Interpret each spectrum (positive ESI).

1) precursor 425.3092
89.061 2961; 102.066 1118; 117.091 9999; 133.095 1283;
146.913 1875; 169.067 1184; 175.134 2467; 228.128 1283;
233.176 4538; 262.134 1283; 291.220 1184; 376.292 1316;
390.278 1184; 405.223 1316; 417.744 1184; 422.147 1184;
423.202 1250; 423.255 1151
Tentatively PPG (7), CC(O)COC(C)COC(C)COC(C)COC(C)COC(C)COC(C)CO (C21H44O8, [M+H]+). Retention 247 s.

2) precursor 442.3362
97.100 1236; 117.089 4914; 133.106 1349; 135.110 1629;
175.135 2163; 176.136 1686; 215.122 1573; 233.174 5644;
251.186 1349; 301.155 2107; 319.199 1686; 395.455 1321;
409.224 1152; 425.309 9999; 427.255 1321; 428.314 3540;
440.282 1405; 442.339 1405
Ion formula probably C21H48NO8+. Retention 247 s.

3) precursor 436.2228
85.066 521; 93.071 770 <C7H9+>; 111.075 521; 121.076 580 <C7H9N2+>;
127.040 450; 144.043 9999 <C9H6NO+>; 145.050 1872 <C6H9O4+>; 149.874 438;
173.130 580 <C13H17+>; 293.183 1553 <C16H25N2O3+ loss of C9H5NO>; 311.097 498; 314.189 438 <C23H24N+ loss of C2H6N2O4>;
393.920 498; 398.266 498; 399.293 569; 415.306 498;
416.262 806; 436.221 3152 <C25H30N3O4+ (precursor)>
C25H30N3O4+; most likely C25H29N3O4 as [M+H]+. No structure assigned. Estimated probability 0.84. Retention 248 s.

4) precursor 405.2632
145.104 767; 197.131 1194 <C15H17+>; 223.150 1177; 305.228 1595 <C16H33O5+ loss of C8H4>;
306.228 882; 323.235 3466 <C23H31O+ loss of CH6O4>; 324.235 1444; 333.222 1132;
341.239 1025; 351.232 7148; 352.233 1844; 367.221 891;
369.242 8954 <C24H33O3+ loss of 2 H2O>; 370.244 1854; 387.252 9999 <C24H35O4+ loss of H2O>; 388.256 3662;
389.257 1016; 405.262 1525 <C24H37O5+ (precursor)>
C24H37O5+; most likely C24H36O5 as [M+H]+. No structure assigned. This scan alone may not settle the call. Estimated probability 0.78. Retention 250 s.

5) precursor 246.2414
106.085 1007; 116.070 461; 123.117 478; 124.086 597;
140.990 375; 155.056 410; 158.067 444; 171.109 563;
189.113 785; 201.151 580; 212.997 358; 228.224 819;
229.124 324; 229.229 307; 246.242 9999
Composition C14H32NO2+; not identified further. This scan alone may not settle the call. Retention 251 s.

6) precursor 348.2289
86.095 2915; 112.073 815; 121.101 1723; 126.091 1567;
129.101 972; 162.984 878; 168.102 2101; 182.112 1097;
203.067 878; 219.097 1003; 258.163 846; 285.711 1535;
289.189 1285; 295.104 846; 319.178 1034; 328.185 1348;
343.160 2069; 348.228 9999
Low-mass fragments fit 121.101 C9H13+, 86.095 C5H12N+. Retention 251 s.

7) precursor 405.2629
187.110 1191 <C13H15O+>; 191.095 1116; 195.114 1554 <C15H15+>; 209.131 1493 <C16H17+ loss of C8H20O5>;
305.225 1855 <C23H29+ loss of CH8O5>; 307.216 1463; 323.235 3213 <C23H31O+ loss of CH6O4>; 339.230 2005 <C23H31O2+ loss of CH6O3>;
341.246 1312 <C23H33O2+ loss of CH2O2 + H2O>; 351.233 6533; 352.229 3620; 367.226 1659;
369.241 8930 <C24H33O3+ loss of 2 H2O>; 370.243 2413; 385.232 2202; 387.251 9999 <C24H35O4+ loss of H2O>;
388.258 3017; 403.228 5429
C24H37O5+; most likely C24H36O5 as [M+H]+. No structure assigned. Class: Steroids and steroid derivatives. Estimated probability 0.91. Retention 252 s.
Candidates for C24H36O5 [M+H]+, with the chance of each: 7beta-hydroxy-3,12-dioxo-5beta-cholan-24-oate, CC(CCC(=O)O)C1CCC2C3C(O)CC4CC(=O)CCC4(C)C3CC(=O)C12C, p=0.19; 3alpha-Hydroxy-1,7-dioxo-5beta-cholan-24-oic Acid, CC(CCC(=O)O)C1CCC2C3C(=O)CC4CC(O)CC(=O)C4(C)C3CCC12C, p=0.05; 6,7-diketolithocholic acid, CC(CCC(=O)O)C1CCC2C3C(=O)C(=O)C4CC(O)CCC4(C)C3CCC12C, p=0.05; 2beta,3beta-Dihydroxy-6-oxo-5alpha-chol-7-en-24-oic acid, CC(CCC(=O)O)C1CCC2C3=CC(=O)C4CC(O)C(O)CC4(C)C3CCC21C, p=0.03; other, p=0.68

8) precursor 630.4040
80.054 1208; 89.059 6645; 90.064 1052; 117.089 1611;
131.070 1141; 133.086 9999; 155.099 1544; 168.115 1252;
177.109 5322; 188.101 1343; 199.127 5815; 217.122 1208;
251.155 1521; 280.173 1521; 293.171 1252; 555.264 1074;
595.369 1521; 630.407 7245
Ion formula probably C29H60NO13+. This scan alone may not settle the call. Retention 253 s.

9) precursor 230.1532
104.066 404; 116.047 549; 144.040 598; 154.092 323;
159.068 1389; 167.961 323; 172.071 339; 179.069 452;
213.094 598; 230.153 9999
Composition C15H20NO+; not identified further. This scan alone may not settle the call. Retention 254 s.

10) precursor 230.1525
79.002 406; 86.096 348 <C5H12N+ loss of C10H8O>; 144.044 682 <C9H6NO+ loss of C6H14>; 149.132 450 <C11H17+ loss of C4H3NO>;
150.138 522; 153.893 464; 158.069 464; 159.066 3237;
167.071 363; 170.004 290; 173.080 392; 183.007 276;
214.872 261; 225.076 261; 230.153 9999 <C15H20NO+ (precursor)>
C15H20NO+; most likely C15H19NO as [M+H]+. No structure assigned. Estimated probability 0.79. Retention 255 s.
Candidates for C15H19NO [M+H]+, with the chance of each: 2-hexyl-1H-quinolin-4-one, CCCCCCc1cc(=O)c2ccccc2[nH]1 (in silico), p=0.13; other, p=0.87

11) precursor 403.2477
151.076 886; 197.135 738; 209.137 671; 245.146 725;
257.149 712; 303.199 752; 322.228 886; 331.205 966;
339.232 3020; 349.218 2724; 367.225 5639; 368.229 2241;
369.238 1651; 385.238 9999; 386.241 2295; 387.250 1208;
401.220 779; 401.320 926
Composition C24H35O5+; not identified further. This scan alone may not settle the call. Retention 255 s.

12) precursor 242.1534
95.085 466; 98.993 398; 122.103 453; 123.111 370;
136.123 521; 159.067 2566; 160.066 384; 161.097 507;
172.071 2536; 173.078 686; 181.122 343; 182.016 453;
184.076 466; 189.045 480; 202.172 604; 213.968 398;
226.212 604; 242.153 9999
Composition C16H20NO+; not identified further. Retention 256 s.

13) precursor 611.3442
89.058 563; 133.085 316; 150.091 1683 <C9H12NO+>; 166.081 335;
168.101 5434 <C9H14NO2+>; 199.136 550; 210.116 304; 227.133 323;
275.172 1385 <C16H23N2O2+>; 276.183 804; 291.173 759 <C21H23O+>; 293.184 9999 <C16H25N2O3+>;
294.189 1937; 593.333 348; 608.885 532; 609.320 601;
609.364 392; 611.344 5869 <C33H47N4O7+ (precursor)>
C33H47N4O7+; most likely C33H46N4O7 as [M+H]+. No structure assigned. This scan alone may not settle the call. Estimated probability 0.79. Retention 256 s.

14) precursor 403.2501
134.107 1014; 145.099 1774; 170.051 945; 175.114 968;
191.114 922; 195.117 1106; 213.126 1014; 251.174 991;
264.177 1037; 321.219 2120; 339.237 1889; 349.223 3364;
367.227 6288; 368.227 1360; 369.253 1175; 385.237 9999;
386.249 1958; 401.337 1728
Composition C24H35O5+; not identified further. This scan alone may not settle the call. Retention 257 s.

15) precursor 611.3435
124.082 435; 126.095 507; 150.090 3281 <C9H12NO+>; 168.101 6093 <C9H14NO2+>;
169.104 622; 233.162 672 <C14H21N2O+>; 275.173 2654 <C16H23N2O2+>; 276.178 507;
291.173 507 <C21H23O+>; 293.184 9530 <C16H25N2O3+>; 294.188 920; 295.192 363;
591.359 507; 593.341 325; 594.324 490; 608.358 363;
609.350 435; 611.344 9999 <C33H47N4O7+ (precursor)>
C33H47N4O7+; most likely C33H46N4O7 as [M+H]+. No structure assigned. Estimated probability 0.80. Retention 257 s.

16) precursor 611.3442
87.044 608 <C4H7O2+>; 89.058 786; 108.080 718 <C7H10N+>; 150.089 3069 <C9H12NO+>;
151.097 702 <C7H11N4+>; 166.089 549; 168.100 6381; 169.103 685;
177.112 862; 197.150 465; 229.198 473; 275.173 3896 <C16H23N2O2+>;
276.175 608; 293.185 9433; 294.189 2729; 317.154 473 <C22H21O2+>;
593.332 473 <C33H45N4O6+ loss of H2O>; 611.344 9999 <C33H47N4O7+ (precursor)>
C33H47N4O7+; most likely C33H46N4O7 as [M+H]+. No structure assigned. Class: Tetrapyrroles and derivatives. Estimated probability 0.79. Retention 258 s.

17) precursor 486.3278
118.086 690; 124.117 709; 143.105 9999 <C8H15O2+>; 144.107 1157;
147.045 690; 147.115 1473 <C11H15+>; 255.148 746; 275.187 1026;
316.163 1175; 410.230 765; 449.114 784; 467.261 821;
469.299 2536 <C22H45O10+ loss of NH3>; 471.358 709; 483.331 727; 484.281 5073;
484.790 727; 486.326 2890 <C22H48NO10+ (precursor)>
Tentatively CCCCCC(=O)OCCOCCOCCOCCOCCOCCOCCOCCO (C22H44O10, [M+NH4]+). This scan alone may not settle the call. Estimated probability 0.55. Retention 258 s.
Candidates for C22H44O10 [M+NH4]+, with the chance of each: CCCCCC(=O)OCCOCCOCCOCCOCCOCCOCCOCCO, p=0.55; other, p=0.45

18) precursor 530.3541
133.084 1730 <C6H13O3+>; 143.105 9999 <C8H15O2+>; 144.099 1247; 166.082 1069;
173.131 1221 <C13H17+>; 223.157 1094; 233.125 916; 239.153 942;
275.211 1018; 378.233 942; 429.249 1145; 433.349 1145;
447.186 967; 493.314 1603; 511.274 1069; 511.334 1069;
513.326 3027 <C24H49O11+ loss of NH3>; 530.350 5698 <C24H52NO11+ (precursor)>
Tentatively CCCCCC(=O)OCCOCCOCCOCCOCCOCCOCCOCCOCCO (C24H48O11, [M+NH4]+). This scan alone may not settle the call. Estimated probability 0.65. Retention 260 s.
Candidates for C24H48O11 [M+NH4]+, with the chance of each: CCCCCC(=O)OCCOCCOCCOCCOCCOCCOCCOCCOCCO, p=0.65; other, p=0.35

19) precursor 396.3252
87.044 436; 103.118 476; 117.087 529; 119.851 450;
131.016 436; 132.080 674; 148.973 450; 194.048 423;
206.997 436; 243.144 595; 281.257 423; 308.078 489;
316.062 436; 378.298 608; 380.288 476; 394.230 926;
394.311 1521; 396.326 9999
Composition C27H42NO+; not identified further. This scan alone may not settle the call. Retention 260 s.

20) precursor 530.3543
89.060 2575 <C4H9O2+>; 126.091 1515; 133.085 3606 <C6H13O3+>; 138.016 1152;
143.104 9999 <C8H15O2+>; 144.101 1666; 166.085 1091 <C9H12NO2+>; 168.110 1515;
230.157 1394; 302.203 1091; 309.144 1121; 417.231 1121 <C17H37O11+ loss of C7H15N>;
477.174 1152; 489.188 1061; 513.327 1576 <C24H49O11+ loss of NH3>; 527.332 1758;
528.256 1424; 530.354 3667 <C24H52NO11+ (precursor)>
Tentatively CCCCCC(=O)OCCOCCOCCOCCOCCOCCOCCOCCOCCO (C24H48O11, [M+NH4]+). This scan alone may not settle the call. Estimated probability 0.64. Retention 261 s.
Candidates for C24H48O11 [M+NH4]+, with the chance of each: CCCCCC(=O)OCCOCCOCCOCCOCCOCCOCCOCCOCCO, p=0.64; other, p=0.36

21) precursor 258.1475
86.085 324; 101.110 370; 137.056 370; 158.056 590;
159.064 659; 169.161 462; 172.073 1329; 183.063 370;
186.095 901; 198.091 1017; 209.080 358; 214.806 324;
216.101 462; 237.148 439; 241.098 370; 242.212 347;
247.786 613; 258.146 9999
C16H20NO2+; most likely C16H19NO2 as [M+H]+. No structure assigned. Retention 262 s.

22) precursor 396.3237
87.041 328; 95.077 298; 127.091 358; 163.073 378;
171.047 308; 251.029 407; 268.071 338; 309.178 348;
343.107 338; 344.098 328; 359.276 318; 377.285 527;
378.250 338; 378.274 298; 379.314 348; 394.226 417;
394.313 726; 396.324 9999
Ion formula probably C27H42NO+. This scan alone may not settle the call. Retention 262 s.

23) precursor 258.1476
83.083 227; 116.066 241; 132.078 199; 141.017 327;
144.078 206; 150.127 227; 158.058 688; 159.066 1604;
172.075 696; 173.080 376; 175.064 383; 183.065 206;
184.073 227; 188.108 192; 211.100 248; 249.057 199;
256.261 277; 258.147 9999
C16H20NO2+; most likely C16H19NO2 as [M+H]+. No structure assigned. Retention 263 s.

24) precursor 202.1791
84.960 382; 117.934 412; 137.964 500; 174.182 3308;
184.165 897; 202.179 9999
Composition C11H24NO2+; not identified further. This scan alone may not settle the call. Retention 263 s.

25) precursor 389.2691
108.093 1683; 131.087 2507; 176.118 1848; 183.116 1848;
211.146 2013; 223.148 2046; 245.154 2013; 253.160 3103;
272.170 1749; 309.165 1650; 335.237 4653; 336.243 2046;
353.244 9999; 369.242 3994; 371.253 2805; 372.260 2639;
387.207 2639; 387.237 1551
Mass differences fit 3 H2O to 335.237. Candidate ion formulas, none certain: C24H37O4+, score 0.39. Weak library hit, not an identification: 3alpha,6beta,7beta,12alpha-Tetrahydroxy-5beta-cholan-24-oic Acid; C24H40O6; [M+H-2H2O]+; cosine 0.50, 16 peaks. Retention 263 s.

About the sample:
Organism: Homo sapiens
MS platform: maXis
Study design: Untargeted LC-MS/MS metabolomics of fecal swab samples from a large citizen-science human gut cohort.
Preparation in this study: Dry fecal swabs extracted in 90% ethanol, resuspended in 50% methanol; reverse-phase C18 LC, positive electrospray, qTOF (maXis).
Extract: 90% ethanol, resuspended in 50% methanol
Clinical group: unhealthy (not otherwise specified)
Material: feces
Study: AmericanGut3K dataset
